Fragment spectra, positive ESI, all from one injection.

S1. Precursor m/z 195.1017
58.0657 (7), 59.0690 (4), 93.0701 (4, C7H9+), 107.0859 (5, C8H11+), 121.1011 (8, C9H13+), 135.0439 (13, C8H7O2+), 136.0473 (24), 137.0964 (6, C9H13O+), 149.0959 (6, C10H13O+), 150.1042 (10, C10H14O+•), 153.0549 (12, C8H9O3+), 177.0907 (10, C11H13O2+), 177.1277 (4), 195.1015 (100, C11H15O3+ precursor)
-> The ion is C11H15O3+. Confidence 0.99. tR 233 s.

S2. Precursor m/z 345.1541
58.9181 (1), 62.9821 (2), 69.0338 (100, C4H5O+), 69.8905 (1), 87.0441 (5, C4H7O2+), 155.0706 (16, C8H11O3+), 173.0803 (3), 219.0904 (26), 233.8494 (2), 237.1010 (23), 240.8680 (2), 242.1035 (2)
-> Best ion formula, uncertain: C16H25O8+. Confidence 0.81. tR 281 s.

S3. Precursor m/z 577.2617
57.0703 (26, C4H9+), 59.9078 (5), 111.0440 (7, C6H7O2+), 136.9626 (6), 324.1359 (8), 341.1361 (7, C18H22NaO5+), 455.2426 (9, C27H35O6+), 474.3033 (7), 495.2375 (12), 513.2460 (34, C27H38NaO8+), 515.2587 (34), 533.2750 (14), 554.6004 (6), 559.2508 (100, C28H40NaO10+)
-> C28H42NaO11+; most likely C28H42O11 as [M+Na]+. No structure assigned. Confidence 0.84. tR 331 s.

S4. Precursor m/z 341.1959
57.0704 (100, C4H9+), 64.9779 (6), 97.0650 (8, C6H9O+), 99.0807 (20, C6H11O+), 109.1012 (17, C8H13+), 123.1170 (6, C9H15+), 135.0808 (7, C9H11O+), 147.8832 (7), 151.1116 (13, C10H15O+), 153.0912 (19, C9H13O2+), 161.0965 (10, C11H13O+), 179.1066 (24, C11H15O2+), 197.1183 (7), 341.1945 (14, C18H29O6+ precursor)
-> C18H29O6+; most likely C18H28O6 as [M+H]+. No structure assigned. Confidence 0.75. tR 287 s.

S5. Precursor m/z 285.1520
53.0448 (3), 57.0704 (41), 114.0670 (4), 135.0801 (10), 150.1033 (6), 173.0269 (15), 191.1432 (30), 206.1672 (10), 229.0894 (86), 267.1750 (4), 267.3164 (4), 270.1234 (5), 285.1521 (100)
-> Precursor loses C4H8 to 229.0894. Formula candidates: C15H25O3S+ 0.89. If right, neutral C15H24O3S, [M+H]+. Under C15H25O3S+: main product ions: 229.0894 C11H17O3S+, 191.1432 C13H19O+, 173.0269 C7H9O3S+, 135.0801 C9H11O+, 57.0704 C4H9+. tR 342 s.

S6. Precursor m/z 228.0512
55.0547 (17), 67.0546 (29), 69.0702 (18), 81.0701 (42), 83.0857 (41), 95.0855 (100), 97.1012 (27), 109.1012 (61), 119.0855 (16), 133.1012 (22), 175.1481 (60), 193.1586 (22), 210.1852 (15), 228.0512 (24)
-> Low-mass fragments fit 69.0702 C5H9+, 67.0546 C5H7+, 55.0547 C4H7+. tR 284 s.

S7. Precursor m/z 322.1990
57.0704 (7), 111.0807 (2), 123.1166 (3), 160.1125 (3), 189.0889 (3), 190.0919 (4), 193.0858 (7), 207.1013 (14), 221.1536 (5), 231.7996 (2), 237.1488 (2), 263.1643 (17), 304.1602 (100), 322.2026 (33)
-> Best ion formula, uncertain: C16H29NNaO4+. Another ion of the same compound would help confirm this. tR 308 s.

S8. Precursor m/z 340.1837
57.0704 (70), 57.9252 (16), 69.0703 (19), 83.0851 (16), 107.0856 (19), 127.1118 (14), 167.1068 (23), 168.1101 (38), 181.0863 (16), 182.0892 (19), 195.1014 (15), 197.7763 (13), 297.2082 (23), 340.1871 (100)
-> Best ion formula, uncertain: C18H27O6+. The selected precursor is its M+1 isotope peak. Confidence 0.89. tR 361 s.

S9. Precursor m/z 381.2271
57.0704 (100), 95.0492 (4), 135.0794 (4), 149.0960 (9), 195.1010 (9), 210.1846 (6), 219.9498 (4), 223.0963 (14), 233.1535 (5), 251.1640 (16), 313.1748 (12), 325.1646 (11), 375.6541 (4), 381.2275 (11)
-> Precursor loses C4H8 to 325.1646. Formula candidates: C21H33O6+ 0.67. If right, neutral C21H32O6, [M+H]+. Under C21H33O6+: assigned ions: 325.1646 C17H25O6+, 251.1640 C15H23O3+, 233.1535 C15H21O2+, 223.0963 C12H15O4+, 195.1010 C11H15O3+, 149.0960 C10H13O+, 57.0704 C4H9+. tR 373 s.

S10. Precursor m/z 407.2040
57.0704 (9, C4H9+), 74.9423 (3), 140.0213 (3), 169.0876 (3), 201.0093 (4), 234.0822 (4), 285.1831 (51, C17H26NaO2+), 329.1725 (100, C18H26NaO4+), 389.1933 (28, C20H30NaO6+), 407.2039 (86, C20H32NaO7+ precursor)
-> Best ion formula, uncertain: C20H32NaO7+. Confidence 0.83. tR 326 s.
Candidates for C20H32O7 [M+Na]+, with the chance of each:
  Cinnzeylanol, CC1CCC2(O)C3(C)CC4(O)OC2(C1O)C1(O)C3(O)CC(O)(C(C)C)C41C: 0.28
  not listed: 0.72

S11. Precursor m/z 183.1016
57.0704 (100, C4H9+), 83.0492 (9, C5H7O+), 95.0856 (15, C7H11+), 113.9635 (17), 117.9013 (6), 118.9673 (17), 123.0803 (12, C8H11O+), 127.0389 (28, C6H7O3+), 127.0580 (9), 131.9743 (17), 145.9188 (6), 159.9693 (5), 183.1018 (38, C10H15O3+ precursor)
-> C10H15O3+; most likely C10H14O3 as [M+H]+. No structure assigned. Confidence 0.88. tR 252 s.

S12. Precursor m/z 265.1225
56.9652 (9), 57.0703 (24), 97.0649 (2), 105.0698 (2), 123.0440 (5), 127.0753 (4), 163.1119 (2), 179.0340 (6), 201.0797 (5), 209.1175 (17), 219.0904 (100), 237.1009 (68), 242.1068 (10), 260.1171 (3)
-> Best ion formula, uncertain: C18H17O2+. Another ion of the same compound would help confirm this. Much of the strong signal is not assigned to this ion. tR 282 s.

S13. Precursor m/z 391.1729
53.9754 (4), 57.0704 (15, C4H9+), 90.9767 (4), 123.9802 (4), 149.0238 (15, C8H5O3+), 287.1634 (7, C18H23O3+), 391.1729 (100, C19H28NaO7+ precursor)
-> Best ion formula, uncertain: C19H28NaO7+. Confidence 0.68. tR 327 s.

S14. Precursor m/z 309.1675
57.0704 (12, C4H9+), 81.0702 (2), 95.0854 (2), 166.1743 (1), 169.0856 (3), 179.0312 (1), 193.1219 (7, C12H17O2+), 207.1015 (2), 235.0942 (100, C11H16NaO4+), 253.1036 (2), 291.1579 (6)
-> Best ion formula, uncertain: C15H26NaO5+. Confidence 0.78. tR 371 s.

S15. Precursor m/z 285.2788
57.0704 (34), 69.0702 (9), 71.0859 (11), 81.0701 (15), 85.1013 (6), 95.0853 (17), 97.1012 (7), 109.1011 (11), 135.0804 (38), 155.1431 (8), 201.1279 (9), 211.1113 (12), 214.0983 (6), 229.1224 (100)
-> C18H37O2+; most likely C18H36O2 as [M+H]+. No structure assigned. tR 362 s.

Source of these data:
Source given for the study: environmental samples
Instrument: Q Exactive
This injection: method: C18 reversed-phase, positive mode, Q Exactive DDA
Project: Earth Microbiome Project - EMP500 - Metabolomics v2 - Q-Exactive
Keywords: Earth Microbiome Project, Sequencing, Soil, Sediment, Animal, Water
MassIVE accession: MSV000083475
